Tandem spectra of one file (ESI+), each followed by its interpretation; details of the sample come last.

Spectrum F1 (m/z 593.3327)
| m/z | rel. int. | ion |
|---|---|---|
| 344.1719 | 100 | C19H24N2O4+• |
| 343.1645 | 49 | C19H23N2O4+ |
| 345.1767 | 18 |  |
| 285.1594 | 11 | C17H21N2O2+ |
| 468.2487 | 9 | C26H34N3O5+ loss of C7H11NO |
| 593.3315 | 9 | C33H45N4O6+ precursor |
| 122.0268 | 4 |  |
| 180.1016 | 4 |  |
| 164.0697 | 4 |  |
| 469.2496 | 3 |  |
| 303.0653 | 2 |  |
| 308.6734 | 2 |  |
| 91.9135 | 2 |  |
| 258.1753 | 2 |  |
Assignment: Ion C33H45N4O6+, likely [M+H]+ of C33H44N4O6; structure open. Likely class: Tetrapyrroles and derivatives. Confidence 0.74. tR 3.8 min.
Ranked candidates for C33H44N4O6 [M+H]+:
- 0.16 CCC1=C(C)C(Cc2[nH]c(C=C3N=C(CC4NC(=O)C(C)C4CC)C(C)=C3CCC(=O)O)c(CCC(=O)O)c2C)NC1=O (in silico)
- 0.84 other

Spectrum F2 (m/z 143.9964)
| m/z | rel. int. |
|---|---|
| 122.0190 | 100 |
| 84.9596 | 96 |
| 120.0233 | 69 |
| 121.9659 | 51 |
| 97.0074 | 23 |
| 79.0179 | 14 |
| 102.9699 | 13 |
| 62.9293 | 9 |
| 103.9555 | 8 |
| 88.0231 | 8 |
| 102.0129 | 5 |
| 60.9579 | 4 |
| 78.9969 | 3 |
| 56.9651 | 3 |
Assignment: Likely inorganic or metal-containing ion. This scan alone may not settle the call. Confidence 0.78. tR 3.9 min.

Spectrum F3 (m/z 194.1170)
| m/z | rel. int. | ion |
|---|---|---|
| 194.1171 | 100 | C11H16NO2+ precursor |
| 135.0436 | 61 | C8H7O2+ loss of C3H9N |
| 71.9520 | 27 |  |
| 58.0655 | 16 | C3H8N+ loss of C8H8O2 |
| 130.9884 | 11 |  |
| 112.9782 | 11 |  |
| 111.9682 | 8 |  |
| 107.0489 | 3 | C7H7O+ loss of C4H9NO |
| 112.9662 | 2 |  |
| 129.9787 | 2 |  |
Assignment: Ion C11H16NO2+, likely [M]+ of C11H16NO2; structure open. Confidence 0.81. tR 4.0 min.
Ranked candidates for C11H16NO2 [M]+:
- 0.48 (4-carboxyphenyl)methyl-trimethylazanium, C[N+](C)(C)Cc1ccc(C(=O)O)cc1
- 0.03 (3-carboxyphenyl)methyl-trimethylazanium, C[N+](C)(C)Cc1cccc(C(=O)O)c1
- 0.49 other

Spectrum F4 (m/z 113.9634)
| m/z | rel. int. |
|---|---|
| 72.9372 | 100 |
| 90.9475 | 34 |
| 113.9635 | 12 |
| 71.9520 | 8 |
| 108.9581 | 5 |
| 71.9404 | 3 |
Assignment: Likely inorganic or metal-containing ion. Confidence 0.80. tR 4.0 min.

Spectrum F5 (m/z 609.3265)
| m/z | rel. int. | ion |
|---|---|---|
| 180.1014 | 100 | C10H14NO2+ |
| 303.1690 | 32 | C17H23N2O3+ |
| 124.0761 | 12 | C7H10NO+ |
| 181.1061 | 9 |  |
| 484.2429 | 4 | C26H34N3O6+ loss of C7H11NO |
| 182.0816 | 4 | C9H12NO3+ |
| 287.1385 | 3 |  |
| 490.7552 | 3 |  |
| 164.0706 | 3 |  |
| 311.2866 | 2 |  |
| 535.1304 | 2 |  |
| 166.0722 | 2 |  |
| 501.8436 | 2 |  |
| 252.0608 | 2 |  |
Assignment: Ion C33H45N4O7+, likely [M+H]+ of C33H44N4O7; structure open. Likely class: Tetrapyrroles and derivatives. Confidence 0.86. tR 4.2 min.
Ranked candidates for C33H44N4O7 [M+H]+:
- 0.30 CCC1=C(C)C(Cc2[nH]c(Cc3[nH]c(CC4NC(=O)C(C)=C4CCO)c(C)c3CCC(=O)O)c(CCC(=O)O)c2C)NC1=O
- 0.04 CC=C1C(=O)NC(Cc2[nH]c(Cc3[nH]c(=CC4NC(=O)C(C)C4CC)c(=CO)c3CCC(=O)O)c(CCC(=O)O)c2C)C1C
- 0.04 CCC1C(=O)NC(Cc2[nH]c(Cc3[nH]c(C=C4NC(=O)C(C)C4CC)c(C)c3CCC(=O)O)c(CCC(=O)O)c2C)C1=CO
- 0.62 other

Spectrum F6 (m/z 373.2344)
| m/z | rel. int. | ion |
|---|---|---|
| 373.2337 | 100 | C21H34NaO4+ precursor |
| 355.2622 | 52 |  |
| 159.1165 | 11 | C12H15+ |
| 81.0698 | 9 | C6H9+ |
| 147.1161 | 7 | C11H15+ |
| 133.1007 | 7 | C10H13+ |
| 121.1008 | 7 | C9H13+ |
| 356.2646 | 6 |  |
| 107.0853 | 6 | C8H11+ |
| 145.1003 | 6 | C11H13+ |
| 337.2498 | 6 |  |
| 161.1320 | 6 | C12H17+ |
| 213.1630 | 6 | C16H21+ loss of C5H13NaO4 |
| 95.0851 | 6 | C7H11+ |
Assignment: Tentative composition C21H34NaO4+. Confidence 0.50. tR 4.3 min.
Ranked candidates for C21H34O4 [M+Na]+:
- 0.38 Tetrahydrocorticosterone, CC12CC(O)C3C(CCC4CC(O)CCC43C)C1CCC2C(=O)CO
- 0.62 other

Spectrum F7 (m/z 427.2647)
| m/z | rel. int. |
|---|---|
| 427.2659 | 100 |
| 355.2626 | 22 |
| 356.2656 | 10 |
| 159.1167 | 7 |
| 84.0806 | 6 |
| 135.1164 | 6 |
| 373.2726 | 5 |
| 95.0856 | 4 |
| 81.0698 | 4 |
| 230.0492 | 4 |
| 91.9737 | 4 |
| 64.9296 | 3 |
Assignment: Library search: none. Formula: undetermined. Fragments with one fitting formula: 159.1167 C12H15+, 135.1164 C10H15+, 95.0856 C7H11+, 84.0806 C5H10N+, 81.0698 C6H9+. Commonly read as 84.0806 (lysine or pipecolate immonium), though other structures fit. tR 4.3 min.

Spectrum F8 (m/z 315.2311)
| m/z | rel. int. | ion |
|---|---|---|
| 315.2313 | 100 | C21H31O2+ precursor |
| 297.2203 | 23 | C21H29O+ loss of H2O |
| 279.2101 | 10 | C21H27+ loss of 2 H2O |
| 298.0276 | 7 |  |
| 147.1166 | 7 | C11H15+ loss of C10H16O2 |
| 195.1640 | 7 |  |
| 255.2104 | 6 | C19H27+ loss of C2H4O2 |
| 173.1339 | 6 |  |
| 231.7399 | 6 |  |
| 120.0575 | 6 | C8H8O+• |
| 63.8830 | 5 |  |
| 53.9828 | 5 |  |
Assignment: The ion is C21H31O2+. Likely class: Steroids and steroid derivatives. Confidence 1.00. tR 4.3 min.
Ranked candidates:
- 0.30 17alpha-hydroxypregnenolone, CC(=O)C1(O)CCC2C3CC=C4CC(O)CCC4(C)C3CCC21C as [M+H-H2O]+
- 0.13 Alfaxalone, CC(=O)C1CCC2C3CCC4CC(O)CCC4(C)C3C(=O)CC12C as [M+H-H2O]+
- 0.11 16-Dehydropregnenolone, CC(=O)C1=CCC2C3CC=C4CC(O)CCC4(C)C3CCC12C as [M+H]+
- 0.06 7-Dehydropregnenolone, CC(=O)C1CCC2C3=CC=C4CC(O)CCC4(C)C3CCC12C as [M+H]+
- 0.04 CC(=O)C1=CCCC2C3CCC4CC(=O)CCC4C3CCC12C as [M+H]+
- 0.36 other

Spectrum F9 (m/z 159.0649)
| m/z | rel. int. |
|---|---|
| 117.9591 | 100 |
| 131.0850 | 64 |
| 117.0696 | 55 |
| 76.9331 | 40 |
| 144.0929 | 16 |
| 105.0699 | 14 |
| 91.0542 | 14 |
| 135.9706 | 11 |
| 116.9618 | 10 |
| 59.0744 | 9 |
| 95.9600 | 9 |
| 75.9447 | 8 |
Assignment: Likely inorganic or metal-containing ion. This scan alone may not settle the call. Confidence 0.78. tR 4.4 min.

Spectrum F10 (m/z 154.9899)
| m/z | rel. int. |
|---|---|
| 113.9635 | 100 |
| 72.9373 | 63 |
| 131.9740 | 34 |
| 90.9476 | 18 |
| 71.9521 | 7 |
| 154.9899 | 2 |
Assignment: Likely inorganic or metal-containing ion. Confidence 0.80. tR 4.4 min.

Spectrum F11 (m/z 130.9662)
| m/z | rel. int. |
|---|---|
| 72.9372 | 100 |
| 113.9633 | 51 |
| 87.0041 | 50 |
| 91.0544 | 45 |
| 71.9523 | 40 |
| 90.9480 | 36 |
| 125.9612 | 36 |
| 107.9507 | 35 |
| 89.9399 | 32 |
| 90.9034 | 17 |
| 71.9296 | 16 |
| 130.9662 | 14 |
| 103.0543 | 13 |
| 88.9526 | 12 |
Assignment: Likely inorganic or metal-containing ion. Confidence 0.80. tR 4.5 min.

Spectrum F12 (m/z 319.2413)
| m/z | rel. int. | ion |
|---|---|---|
| 319.2414 | 100 | C24H31+ precursor |
| 223.1478 | 17 | C17H19+ loss of C7H12 |
| 209.1321 | 15 | C16H17+ loss of C8H14 |
| 263.1788 | 14 | C20H23+ loss of C4H8 |
| 159.1166 | 12 | C12H15+ loss of C12H16 |
| 211.1475 | 8 | C16H19+ loss of C8H12 |
| 237.1632 | 7 | C18H21+ loss of C6H10 |
| 249.1630 | 6 | C19H21+ loss of C5H10 |
| 173.1322 | 5 | C13H17+ loss of C11H14 |
| 109.1011 | 5 | C8H13+ |
| 121.1009 | 5 | C9H13+ loss of C15H18 |
| 107.0852 | 5 | C8H11+ |
| 185.1324 | 5 | C14H17+ loss of C10H14 |
| 277.1948 | 5 | C21H25+ loss of C3H6 |
Assignment: Tentative composition C24H31+. This scan alone may not settle the call. Confidence 0.69. tR 4.5 min.

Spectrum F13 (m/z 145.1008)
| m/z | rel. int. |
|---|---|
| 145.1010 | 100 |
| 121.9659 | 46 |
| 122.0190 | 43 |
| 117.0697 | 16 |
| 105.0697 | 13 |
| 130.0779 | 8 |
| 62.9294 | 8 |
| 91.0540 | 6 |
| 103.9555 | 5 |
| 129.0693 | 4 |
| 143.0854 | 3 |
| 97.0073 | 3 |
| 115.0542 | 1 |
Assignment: The ion is C11H13+. This scan alone may not settle the call. tR 4.5 min.

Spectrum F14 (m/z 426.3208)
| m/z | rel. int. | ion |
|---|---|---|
| 355.2626 | 100 | C24H35O2+ loss of H9NO3 |
| 373.2723 | 35 | C24H37O3+ loss of 2 H2O + NH3 |
| 337.2515 | 32 | C24H33O+ loss of H11NO4 |
| 159.1165 | 23 | C12H15+ |
| 161.1322 | 21 | C12H17+ |
| 173.1320 | 18 | C13H17+ |
| 147.1167 | 17 | C11H15+ |
| 107.0854 | 13 | C8H11+ |
| 187.1481 | 13 | C14H19+ |
| 145.1011 | 13 | C11H13+ |
| 356.2664 | 12 |  |
| 95.0854 | 11 | C7H11+ |
| 133.1008 | 11 | C10H13+ |
| 119.0850 | 11 | C9H11+ |
Assignment: Likely Muricholic acid, CC(CCC(=O)O)C1CCC2C3C(O)C(O)C4CC(O)CCC4(C)C3CCC12C (C24H40O5, [M+NH4]+). Likely class: Steroids and steroid derivatives. Confidence 0.73. tR 4.5 min.
Ranked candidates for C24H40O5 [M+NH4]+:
- 0.73 Muricholic acid, CC(CCC(=O)O)C1CCC2C3C(O)C(O)C4CC(O)CCC4(C)C3CCC12C
- 0.05 CC(CCC(=O)O)C1CCC2C3C(O)CC4CC(O)CCC4(C)C3C(O)CC12C
- 0.22 other

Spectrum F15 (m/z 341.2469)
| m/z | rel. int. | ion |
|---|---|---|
| 341.2471 | 100 | C23H33O2+ precursor |
| 281.2245 | 14 |  |
| 171.1170 | 13 | C13H15+ loss of C10H18O2 |
| 323.2368 | 13 | C23H31O+ loss of H2O |
| 213.1634 | 12 | C16H21+ loss of C7H12O2 |
| 185.1326 | 12 | C14H17+ loss of C9H16O2 |
| 159.1166 | 11 | C12H15+ loss of C11H18O2 |
| 147.1164 | 9 | C11H15+ loss of C12H18O2 |
| 119.0853 | 9 | C9H11+ |
| 145.1009 | 9 | C11H13+ loss of C12H20O2 |
| 107.0856 | 9 | C8H11+ |
| 93.0699 | 8 | C7H9+ |
| 199.1478 | 8 | C15H19+ loss of C8H14O2 |
| 213.1268 | 8 | C15H17O+ loss of C8H16O |
Assignment: Ion C23H33O2+, likely [M+H-2H2O]+ of C23H36O4; structure open. Likely class: Steroids and steroid derivatives. Confidence 0.84. tR 4.6 min.
Ranked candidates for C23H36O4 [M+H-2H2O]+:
- 0.08 CC(CC(=O)O)C1CCC2C3C=CC4CC(O)CCC4(C)C3CC(O)C12C
- 0.03 CC(CC(=O)O)C1C=CC2C3C(O)CC4CC(O)CCC4(C)C3CCC12C (in silico)
- 0.89 other

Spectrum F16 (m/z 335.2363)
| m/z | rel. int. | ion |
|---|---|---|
| 335.2373 | 100 | C24H31O+ precursor |
| 209.1321 | 56 | C16H17+ loss of C8H14O |
| 317.2245 | 49 |  |
| 227.1435 | 25 | C16H19O+ loss of C8H12 |
| 95.0855 | 9 | C7H11+ |
| 235.1488 | 8 |  |
| 223.1479 | 8 | C17H19+ loss of C7H12O |
| 320.9347 | 8 |  |
| 183.1182 | 7 |  |
| 253.1587 | 6 | C18H21O+ loss of C6H10 |
| 291.2115 | 6 |  |
| 135.8545 | 6 |  |
| 199.1486 | 6 | C15H19+ loss of C9H12O |
| 74.0484 | 5 |  |
Assignment: Tentative composition C24H31O+. Possibly formed in the source. Confidence 0.70. tR 4.6 min.

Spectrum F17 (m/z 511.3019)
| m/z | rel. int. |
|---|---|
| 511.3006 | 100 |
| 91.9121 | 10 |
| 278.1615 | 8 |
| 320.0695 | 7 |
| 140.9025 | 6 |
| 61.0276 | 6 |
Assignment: Tentative composition C29H44NaO6+. This ion alone may not settle the call. tR 4.6 min.

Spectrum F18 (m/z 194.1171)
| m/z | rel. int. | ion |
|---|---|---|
| 194.1172 | 100 | C11H16NO2+ precursor |
| 135.0438 | 59 | C8H7O2+ loss of C3H9N |
| 71.9520 | 23 |  |
| 58.0655 | 22 | C3H8N+ loss of C8H8O2 |
| 111.9681 | 15 |  |
| 112.9782 | 12 |  |
| 130.9886 | 7 |  |
| 129.9786 | 6 |  |
| 112.9664 | 5 |  |
| 70.9419 | 4 |  |
| 107.0489 | 4 | C7H7O+ loss of C4H9NO |
| 148.9759 | 4 |  |
| 119.0856 | 2 |  |
| 136.0476 | 1 |  |
Assignment: Ion C11H16NO2+, likely [M]+ of C11H16NO2; structure open. Confidence 0.81. tR 4.7 min.
Ranked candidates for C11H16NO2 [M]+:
- 0.48 (4-carboxyphenyl)methyl-trimethylazanium, C[N+](C)(C)Cc1ccc(C(=O)O)cc1
- 0.03 (3-carboxyphenyl)methyl-trimethylazanium, C[N+](C)(C)Cc1cccc(C(=O)O)c1
- 0.49 other

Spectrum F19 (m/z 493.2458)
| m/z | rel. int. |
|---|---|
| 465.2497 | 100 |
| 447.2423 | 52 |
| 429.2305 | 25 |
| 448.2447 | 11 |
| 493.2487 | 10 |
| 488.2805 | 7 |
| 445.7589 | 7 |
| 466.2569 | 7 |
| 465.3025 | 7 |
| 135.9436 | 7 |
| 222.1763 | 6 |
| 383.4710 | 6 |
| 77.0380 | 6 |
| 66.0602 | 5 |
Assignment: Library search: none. Formula: undetermined. Precursor loses CH2O2 + H2O to 429.2305. Fragments with one fitting formula: 77.0380 C6H5+. tR 4.7 min.

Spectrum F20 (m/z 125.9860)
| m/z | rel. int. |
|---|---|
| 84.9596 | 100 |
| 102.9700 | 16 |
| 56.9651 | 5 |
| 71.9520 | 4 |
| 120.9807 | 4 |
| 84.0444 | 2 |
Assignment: Reads as calcium adduct ion (CaC3H4NO2+). Confidence 0.65. tR 4.7 min.

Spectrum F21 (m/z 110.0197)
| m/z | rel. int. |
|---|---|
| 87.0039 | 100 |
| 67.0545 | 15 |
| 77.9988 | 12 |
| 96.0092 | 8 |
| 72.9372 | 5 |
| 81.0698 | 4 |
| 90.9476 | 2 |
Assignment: Reads as magnesium adduct ion (MgC2H4N3O+). This scan alone may not settle the call. Confidence 0.90. tR 4.7 min.

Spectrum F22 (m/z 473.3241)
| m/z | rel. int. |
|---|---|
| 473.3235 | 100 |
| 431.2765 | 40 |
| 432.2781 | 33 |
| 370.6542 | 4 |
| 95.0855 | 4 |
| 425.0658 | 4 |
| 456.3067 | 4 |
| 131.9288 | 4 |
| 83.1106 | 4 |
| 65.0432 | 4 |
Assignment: Tentative composition C29H45O5+. This scan alone may not settle the call. tR 4.7 min.

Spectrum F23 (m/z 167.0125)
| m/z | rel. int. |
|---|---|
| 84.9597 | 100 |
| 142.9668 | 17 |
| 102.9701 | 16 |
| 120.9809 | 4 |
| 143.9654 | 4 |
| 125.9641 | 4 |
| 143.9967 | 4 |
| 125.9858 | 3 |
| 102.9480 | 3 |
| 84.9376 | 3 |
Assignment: Likely inorganic or metal-containing ion. Confidence 0.80. tR 4.8 min.

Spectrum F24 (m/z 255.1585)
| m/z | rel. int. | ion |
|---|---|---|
| 195.1375 | 100 | C12H19O2+ loss of C2H4O2 |
| 109.1012 | 21 | C8H13+ loss of C6H10O4 |
| 196.1416 | 10 |  |
| 255.1577 | 8 | C14H23O4+ precursor |
| 57.0703 | 8 | C4H9+ loss of C10H14O4 |
| 151.1481 | 7 | C11H19+ loss of C3H4O4 |
| 137.0958 | 7 | C9H13O+ loss of C5H10O3 |
| 158.9278 | 6 |  |
| 149.1324 | 6 | C11H17+ loss of C3H6O4 |
| 84.9599 | 5 |  |
| 139.0753 | 5 | C8H11O2+ loss of C6H12O2 |
| 95.0851 | 5 | C7H11+ loss of C7H12O4 |
| 100.9316 | 4 |  |
Assignment: Ion C14H23O4+, likely [M+H]+ of C14H22O4; structure open. Confidence 0.87. tR 4.8 min.

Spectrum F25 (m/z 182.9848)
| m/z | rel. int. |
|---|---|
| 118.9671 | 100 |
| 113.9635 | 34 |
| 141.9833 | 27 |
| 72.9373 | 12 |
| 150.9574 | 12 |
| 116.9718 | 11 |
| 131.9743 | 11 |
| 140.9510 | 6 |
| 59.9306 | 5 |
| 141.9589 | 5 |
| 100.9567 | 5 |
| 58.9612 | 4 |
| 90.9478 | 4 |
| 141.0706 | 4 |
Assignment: Likely inorganic or metal-containing ion. Confidence 0.80. tR 4.8 min.

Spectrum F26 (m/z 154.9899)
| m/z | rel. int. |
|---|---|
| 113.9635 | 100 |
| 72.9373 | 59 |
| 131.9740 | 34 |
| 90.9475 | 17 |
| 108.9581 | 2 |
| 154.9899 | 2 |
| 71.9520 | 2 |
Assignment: Likely inorganic or metal-containing ion. Confidence 0.80. tR 5.0 min.

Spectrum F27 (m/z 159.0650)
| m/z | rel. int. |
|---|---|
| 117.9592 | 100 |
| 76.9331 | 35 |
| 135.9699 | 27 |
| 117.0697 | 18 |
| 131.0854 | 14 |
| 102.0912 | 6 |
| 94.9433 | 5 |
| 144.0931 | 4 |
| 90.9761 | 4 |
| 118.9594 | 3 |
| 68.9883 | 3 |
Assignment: Likely inorganic or metal-containing ion. This scan alone may not settle the call. Confidence 0.78. tR 5.0 min.

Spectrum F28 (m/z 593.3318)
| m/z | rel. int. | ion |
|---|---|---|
| 180.1016 | 100 | C10H14NO2+ |
| 303.1695 | 41 | C17H23N2O3+ |
| 124.0757 | 12 | C7H10NO+ |
| 181.1048 | 10 |  |
| 344.1707 | 3 |  |
| 164.0702 | 3 |  |
| 343.1639 | 3 |  |
| 215.0085 | 2 |  |
| 140.0672 | 2 |  |
| 159.8815 | 2 |  |
Assignment: Tentatively Urobilinogen, CCC1=C(C)C(Cc2[nH]c(Cc3[nH]c(CC4NC(=O)C(C)=C4CC)c(C)c3CCC(=O)O)c(CCC(=O)O)c2C)NC1=O (C33H44N4O6, [M+H]+). Likely class: Tetrapyrroles and derivatives. Confidence 0.63. tR 5.1 min.
Ranked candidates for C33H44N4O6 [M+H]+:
- 0.63 Urobilinogen, CCC1=C(C)C(Cc2[nH]c(Cc3[nH]c(CC4NC(=O)C(C)=C4CC)c(C)c3CCC(=O)O)c(CCC(=O)O)c2C)NC1=O
- 0.06 CCC1=C(C)C(Cc2[nH]c(Cc3[nH]c(CC4NC(=O)C(CC)=C4C)c(C)c3CCC(=O)O)c(CCC(=O)O)c2C)NC1=O
- 0.31 other

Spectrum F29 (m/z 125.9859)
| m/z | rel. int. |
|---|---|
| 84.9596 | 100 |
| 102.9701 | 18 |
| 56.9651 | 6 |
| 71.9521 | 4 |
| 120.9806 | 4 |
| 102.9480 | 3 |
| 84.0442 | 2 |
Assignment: Reads as calcium adduct ion (CaC3H4NO2+). Confidence 0.65. tR 5.1 min.

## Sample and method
Species: Rattus
Instrument: Q Exactive
Preparation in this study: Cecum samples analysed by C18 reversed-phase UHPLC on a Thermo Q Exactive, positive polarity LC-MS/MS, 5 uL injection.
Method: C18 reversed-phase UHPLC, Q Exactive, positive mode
Material: cecum
Project: SEED - Rat Cecum
Keywords: SEED, CMI, rat, cecum
Accession: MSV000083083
